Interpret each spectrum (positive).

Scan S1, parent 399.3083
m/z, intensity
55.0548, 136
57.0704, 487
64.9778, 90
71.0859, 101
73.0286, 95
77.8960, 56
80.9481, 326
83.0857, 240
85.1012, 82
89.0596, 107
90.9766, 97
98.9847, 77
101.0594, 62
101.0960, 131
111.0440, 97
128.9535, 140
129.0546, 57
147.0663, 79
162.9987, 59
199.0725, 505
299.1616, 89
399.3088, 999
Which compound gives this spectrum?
Ion formula C21H44NaO5+; adduct and structure open. Class: Organooxygen compounds. Another ion of the same compound would help confirm this. Confidence 0.98. Observed at 297 s.
Fragment ions: 399.3088: C21H44NaO5+ precursor | 147.0663: C6H11O4+ | 129.0546: C6H9O3+ | 111.0440: C6H7O2+ | 101.0960: C6H13O+ | 101.0594: C5H9O2+ | 85.1012: C6H13+ | 83.0857: C6H11+ | 73.0286: C3H5O2+ | 71.0859: C5H11+ | 57.0704: C4H9+ | 55.0548: C4H7+

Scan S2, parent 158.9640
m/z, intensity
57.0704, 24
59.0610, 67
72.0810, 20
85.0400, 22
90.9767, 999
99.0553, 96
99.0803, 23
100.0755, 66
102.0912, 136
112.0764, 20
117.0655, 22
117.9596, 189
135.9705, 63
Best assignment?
No confident formula. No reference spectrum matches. Observed at 301 s.

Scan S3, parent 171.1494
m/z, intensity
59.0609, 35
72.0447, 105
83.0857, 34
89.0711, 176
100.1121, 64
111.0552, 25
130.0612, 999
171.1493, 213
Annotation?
C9H19N2O+; most likely C9H18N2O as [M+H]+. No structure assigned. Much of the strong signal is not assigned to this ion. Observed at 301 s.

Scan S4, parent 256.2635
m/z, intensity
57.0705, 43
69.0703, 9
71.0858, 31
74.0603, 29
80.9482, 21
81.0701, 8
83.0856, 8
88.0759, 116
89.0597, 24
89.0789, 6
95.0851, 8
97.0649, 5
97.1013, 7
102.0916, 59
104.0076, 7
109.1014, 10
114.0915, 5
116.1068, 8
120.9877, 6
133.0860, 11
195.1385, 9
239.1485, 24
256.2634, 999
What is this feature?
Likely Palmitamide, CCCCCCCCCCCCCCCC(N)=O or a close isomer (C16H33NO, [M+H]+). Class: Fatty Acyls. Confidence 0.84. Observed at 296 s.
Candidates for C16H33NO [M+H]+, with the chance of each: 84% Palmitamide, CCCCCCCCCCCCCCCC(N)=O | 16% none of these
Fragment ions: 256.2634: C16H34NO+ precursor | 116.1068: C6H14NO+ | 114.0915: C6H12NO+ | 109.1014: C8H13+ | 102.0916: C5H12NO+ | 97.1013: C7H13+ | 97.0649: C6H9O+ | 95.0851: C7H11+ | 88.0759: C4H10NO+ | 83.0856: C6H11+ | 81.0701: C6H9+ | 74.0603: C3H8NO+ | 71.0858: C5H11+ | 69.0703: C5H9+ | 57.0705: C4H9+

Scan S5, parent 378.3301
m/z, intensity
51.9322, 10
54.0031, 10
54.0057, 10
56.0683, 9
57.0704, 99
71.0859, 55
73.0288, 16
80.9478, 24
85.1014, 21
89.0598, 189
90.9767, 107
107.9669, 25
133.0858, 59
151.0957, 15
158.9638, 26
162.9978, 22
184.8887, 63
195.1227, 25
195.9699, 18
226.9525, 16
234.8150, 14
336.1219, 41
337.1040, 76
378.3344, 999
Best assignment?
[M+H]+ of C21H44O5; a weak lead is 2-[2-[2-(2-tridecoxyethoxy)ethoxy]ethoxy]ethanol, CCCCCCCCCCCCCOCCOCCOCCOCCO or something close to it. Class: Organooxygen compounds. The selected precursor is its M+1 isotope peak. Confidence 0.51. Observed at 296 s.

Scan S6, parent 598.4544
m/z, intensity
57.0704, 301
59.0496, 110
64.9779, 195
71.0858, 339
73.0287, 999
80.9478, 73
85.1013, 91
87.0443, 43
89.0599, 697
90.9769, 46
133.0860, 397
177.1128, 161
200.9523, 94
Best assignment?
Best ion formula, uncertain: C30H64NO10+. Confidence 0.60. Observed at 299 s.
Candidates for C30H60O10 [M+NH4]+, with the chance of each: 16% CCCCCCCCCCCCCC(=O)OCCOCCOCCOCCOCCOCCOCCOCCO | 3% CCCCCCCCCCCCOCCOCCOCCOCCOCCOCCOCCOCCOC(C)=O | 81% none of these
Fragment ions: 177.1128: C8H17O4+ | 133.0860: C6H13O3+ | 89.0599: C4H9O2+ | 87.0443: C4H7O2+ | 85.1013: C6H13+ | 73.0287: C3H5O2+ | 71.0858: C5H11+ | 59.0496: C3H7O+ | 57.0704: C4H9+

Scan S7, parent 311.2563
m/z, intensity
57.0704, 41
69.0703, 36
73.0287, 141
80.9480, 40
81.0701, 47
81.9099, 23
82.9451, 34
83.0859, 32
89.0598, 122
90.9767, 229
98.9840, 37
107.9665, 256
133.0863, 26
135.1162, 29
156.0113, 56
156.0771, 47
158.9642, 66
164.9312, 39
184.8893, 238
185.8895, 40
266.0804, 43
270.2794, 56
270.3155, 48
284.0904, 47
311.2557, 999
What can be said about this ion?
Low-mass fragments fit 135.1162 C10H15+, 133.0863 C6H13O3+, 89.0598 C4H9O2+, 83.0859 C6H11+, 81.0701 C6H9+, 73.0287 C3H5O2+, 69.0703 C5H9+, 57.0704 C4H9+. No confident formula. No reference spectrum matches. Observed at 297 s.

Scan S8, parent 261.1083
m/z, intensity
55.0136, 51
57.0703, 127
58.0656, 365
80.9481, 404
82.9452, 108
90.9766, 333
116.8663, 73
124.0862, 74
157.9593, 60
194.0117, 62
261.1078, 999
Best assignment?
Low-mass fragments fit 124.0862 C6H10N3+, 58.0656 C3H8N+, 57.0703 C4H9+. No confident formula. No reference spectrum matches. Observed at 300 s.

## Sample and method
Organism or sample type: Homo sapiens
Acquired on: Q Exactive
Run type: standard
Extract: ethanol-water (9:1)
Method: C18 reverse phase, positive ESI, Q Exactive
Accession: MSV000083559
